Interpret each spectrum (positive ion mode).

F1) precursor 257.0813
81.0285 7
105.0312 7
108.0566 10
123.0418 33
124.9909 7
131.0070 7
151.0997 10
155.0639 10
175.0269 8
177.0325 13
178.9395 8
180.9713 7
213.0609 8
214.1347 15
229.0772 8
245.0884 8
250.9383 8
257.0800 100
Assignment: Ion formula C15H13O4+; adduct and structure open. A better scan would help confirm this. Retention time: 3.3 min.

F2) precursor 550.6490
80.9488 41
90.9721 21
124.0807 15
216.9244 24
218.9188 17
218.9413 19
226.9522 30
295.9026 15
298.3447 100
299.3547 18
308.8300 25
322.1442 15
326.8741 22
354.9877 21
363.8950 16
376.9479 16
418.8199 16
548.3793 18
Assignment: Likely inorganic or metal-containing ion. Retention time: 9.6 min.

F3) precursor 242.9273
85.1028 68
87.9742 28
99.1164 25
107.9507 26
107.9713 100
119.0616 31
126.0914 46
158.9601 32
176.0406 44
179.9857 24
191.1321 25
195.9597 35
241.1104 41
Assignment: No confident formula. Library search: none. Retention time: 10.1 min.

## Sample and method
Sample origin: Homo sapiens
MS platform: impact
Run details: extract: ethanol-water (9:1); material: feces; method: C18 reverse phase, ESI positive, Maxis Impact HD; clinical group: healthy; time: day 24
Project: Malawi Legume Study
